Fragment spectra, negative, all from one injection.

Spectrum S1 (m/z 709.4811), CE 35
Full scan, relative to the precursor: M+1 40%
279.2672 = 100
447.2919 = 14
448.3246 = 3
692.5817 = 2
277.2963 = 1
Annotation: Tentative composition C40H70O8P-. A better scan would help confirm this. It comes off at 85.9 min.

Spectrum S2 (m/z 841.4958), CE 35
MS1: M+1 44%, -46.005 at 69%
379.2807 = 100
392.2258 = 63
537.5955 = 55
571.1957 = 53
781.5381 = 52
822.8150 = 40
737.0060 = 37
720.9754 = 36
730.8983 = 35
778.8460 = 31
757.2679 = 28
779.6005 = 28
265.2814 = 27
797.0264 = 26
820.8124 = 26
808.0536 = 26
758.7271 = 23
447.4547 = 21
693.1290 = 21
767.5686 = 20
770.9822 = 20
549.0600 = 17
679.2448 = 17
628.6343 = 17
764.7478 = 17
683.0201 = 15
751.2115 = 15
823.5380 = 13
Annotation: Tentative composition C44H73O15-. Another ion of the same compound would help confirm this. Much of the strong signal is not assigned to this ion. It comes off at 86.0 min.

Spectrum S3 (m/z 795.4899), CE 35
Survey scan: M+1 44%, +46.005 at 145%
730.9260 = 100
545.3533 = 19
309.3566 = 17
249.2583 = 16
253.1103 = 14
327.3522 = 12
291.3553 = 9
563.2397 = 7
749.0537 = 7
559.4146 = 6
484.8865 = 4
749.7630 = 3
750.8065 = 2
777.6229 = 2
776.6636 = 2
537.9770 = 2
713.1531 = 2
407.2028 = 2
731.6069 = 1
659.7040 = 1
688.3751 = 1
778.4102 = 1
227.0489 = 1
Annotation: Tentative composition C43H71O13-. A better scan would help confirm this. Much of the strong signal is not assigned to this ion. It comes off at 86.0 min.

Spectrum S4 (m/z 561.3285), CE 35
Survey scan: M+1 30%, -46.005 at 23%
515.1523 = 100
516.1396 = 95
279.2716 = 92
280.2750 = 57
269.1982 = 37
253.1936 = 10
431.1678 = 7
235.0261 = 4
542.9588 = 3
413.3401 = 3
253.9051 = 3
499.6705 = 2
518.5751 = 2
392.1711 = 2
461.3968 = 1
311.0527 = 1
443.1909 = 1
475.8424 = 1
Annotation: Tentative composition C28H49O11-. Another ion of the same compound would help confirm this. Much of the strong signal is not assigned to this ion. It comes off at 86.3 min.

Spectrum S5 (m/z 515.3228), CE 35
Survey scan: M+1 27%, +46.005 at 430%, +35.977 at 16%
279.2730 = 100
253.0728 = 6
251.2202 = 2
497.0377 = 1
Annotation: Tentative composition C27H47O9-. Much of the strong signal is not assigned to this ion. It comes off at 86.3 min.

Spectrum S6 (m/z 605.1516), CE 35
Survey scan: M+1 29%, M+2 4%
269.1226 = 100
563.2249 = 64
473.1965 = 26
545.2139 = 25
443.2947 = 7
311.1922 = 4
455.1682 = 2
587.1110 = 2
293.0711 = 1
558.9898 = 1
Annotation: Tentative composition C28H29O15-. A better scan would help confirm this. Much of the strong signal is not assigned to this ion. It comes off at 86.3 min.

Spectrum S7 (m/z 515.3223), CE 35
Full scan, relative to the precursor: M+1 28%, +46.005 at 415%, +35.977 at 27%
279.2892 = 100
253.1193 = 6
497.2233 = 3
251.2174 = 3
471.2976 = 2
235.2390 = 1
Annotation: Tentative composition C27H47O9-. A better scan would help confirm this. Much of the strong signal is not assigned to this ion. It comes off at 86.3 min.

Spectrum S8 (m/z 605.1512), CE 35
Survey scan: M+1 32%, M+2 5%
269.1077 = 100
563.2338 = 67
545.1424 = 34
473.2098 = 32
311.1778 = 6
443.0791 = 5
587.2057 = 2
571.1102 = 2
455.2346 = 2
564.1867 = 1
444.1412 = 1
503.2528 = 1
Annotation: Tentative composition C28H29O15-. A better scan would help confirm this. Much of the strong signal is not assigned to this ion. It comes off at 86.4 min.

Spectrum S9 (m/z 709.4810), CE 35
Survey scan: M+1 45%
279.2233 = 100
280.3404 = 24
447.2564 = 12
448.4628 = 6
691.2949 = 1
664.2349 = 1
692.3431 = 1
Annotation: Tentative composition C40H70O8P-. A better scan would help confirm this. It comes off at 86.4 min.

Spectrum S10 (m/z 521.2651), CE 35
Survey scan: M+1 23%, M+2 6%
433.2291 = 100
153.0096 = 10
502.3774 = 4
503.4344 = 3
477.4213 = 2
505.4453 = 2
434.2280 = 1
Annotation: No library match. Ranked ion formulas (unconfirmed): C22H41N4O8S-, score 0.50. If right, neutral C22H42N4O8S, [M-H]-. It comes off at 86.6 min.

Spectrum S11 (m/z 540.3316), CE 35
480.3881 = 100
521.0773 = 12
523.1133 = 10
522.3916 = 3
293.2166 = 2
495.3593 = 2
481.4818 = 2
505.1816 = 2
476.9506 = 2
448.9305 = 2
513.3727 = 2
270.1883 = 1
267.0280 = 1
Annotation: Tentative composition C25H51NO9P-. A better scan would help confirm this. Much of the strong signal is not assigned to this ion. It comes off at 87.0 min.

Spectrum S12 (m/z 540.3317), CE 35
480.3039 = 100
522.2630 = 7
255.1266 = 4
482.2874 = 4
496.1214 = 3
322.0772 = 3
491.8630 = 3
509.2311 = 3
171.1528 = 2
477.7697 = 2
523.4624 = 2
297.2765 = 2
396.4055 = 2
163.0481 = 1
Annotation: Tentative composition C25H51NO9P-. A better scan would help confirm this. Much of the strong signal is not assigned to this ion. It comes off at 87.0 min.

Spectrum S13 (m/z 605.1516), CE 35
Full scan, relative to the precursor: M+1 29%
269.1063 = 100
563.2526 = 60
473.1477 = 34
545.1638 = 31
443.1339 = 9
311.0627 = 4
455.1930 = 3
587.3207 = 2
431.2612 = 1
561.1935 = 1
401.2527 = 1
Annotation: Tentative composition C28H29O15-. A better scan would help confirm this. Much of the strong signal is not assigned to this ion. It comes off at 87.1 min.

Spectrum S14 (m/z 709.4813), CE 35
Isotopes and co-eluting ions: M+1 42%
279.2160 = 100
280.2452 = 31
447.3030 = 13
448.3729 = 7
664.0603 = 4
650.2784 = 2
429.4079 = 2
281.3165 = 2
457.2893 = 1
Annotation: Tentative composition C40H70O8P-. A better scan would help confirm this. It comes off at 87.4 min.

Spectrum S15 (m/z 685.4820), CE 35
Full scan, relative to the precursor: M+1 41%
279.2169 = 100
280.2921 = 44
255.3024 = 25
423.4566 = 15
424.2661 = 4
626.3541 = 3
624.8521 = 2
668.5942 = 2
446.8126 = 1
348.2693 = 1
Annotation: Ion C38H70O8P-, likely [M-H]- of C38H71O8P; structure open. Likely class: Glycerophospholipids. A better scan would help confirm this. Confidence 0.93. It comes off at 87.5 min.
Peak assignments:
- 423.4566 C29H59O-
- 279.2169 C14H31O5-
Ranked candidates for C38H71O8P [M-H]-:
- CCCCCC=CCC=CCCCCCCCC(=O)OC(COC(=O)CCCCCCCCCCCCCCC)COP(=O)(O)OC 30%
- other 70%

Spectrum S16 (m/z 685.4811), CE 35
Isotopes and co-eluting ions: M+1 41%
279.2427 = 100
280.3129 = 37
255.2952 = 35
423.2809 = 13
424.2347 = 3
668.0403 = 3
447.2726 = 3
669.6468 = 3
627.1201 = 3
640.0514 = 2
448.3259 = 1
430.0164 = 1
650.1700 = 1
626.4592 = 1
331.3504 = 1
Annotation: Ion formula C38H70O8P-; adduct and structure open. A better scan would help confirm this. Much of the strong signal is not assigned to this ion. It comes off at 87.5 min.

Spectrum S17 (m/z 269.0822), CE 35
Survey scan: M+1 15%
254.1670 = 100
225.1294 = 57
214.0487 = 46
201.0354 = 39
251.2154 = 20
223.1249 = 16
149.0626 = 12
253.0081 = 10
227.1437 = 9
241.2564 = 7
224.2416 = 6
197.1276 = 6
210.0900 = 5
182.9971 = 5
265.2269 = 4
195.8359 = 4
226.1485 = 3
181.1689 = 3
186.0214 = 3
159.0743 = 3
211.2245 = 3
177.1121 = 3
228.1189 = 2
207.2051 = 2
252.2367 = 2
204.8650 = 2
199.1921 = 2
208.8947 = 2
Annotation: Tentative composition C16H13O4-. A better scan would help confirm this. Much of the strong signal is not assigned to this ion. It comes off at 87.6 min.

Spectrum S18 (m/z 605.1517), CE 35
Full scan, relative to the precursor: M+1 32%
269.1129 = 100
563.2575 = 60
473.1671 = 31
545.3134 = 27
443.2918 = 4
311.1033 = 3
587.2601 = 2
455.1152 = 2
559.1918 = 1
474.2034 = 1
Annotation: Ion formula C28H29O15-; adduct and structure open. A better scan would help confirm this. Much of the strong signal is not assigned to this ion. It comes off at 87.6 min.

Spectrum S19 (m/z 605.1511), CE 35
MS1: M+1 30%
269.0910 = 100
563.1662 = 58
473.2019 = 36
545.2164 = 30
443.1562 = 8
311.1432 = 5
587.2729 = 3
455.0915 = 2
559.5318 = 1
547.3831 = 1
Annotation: Ion formula C28H29O15-; adduct and structure open. A better scan would help confirm this. Much of the strong signal is not assigned to this ion. It comes off at 87.8 min.

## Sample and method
Listed for the study as a whole: Petroselinum crispum, blank sample
Acquired on: LTQ-FT (Thermo Fisher Scientific)
Sample: tissue: shoot; treatment: greenhouse grown, 15N labeled; cultivar: Paramount; organism: Petroselinum crispum
Study: LC-MS analysis of parsley
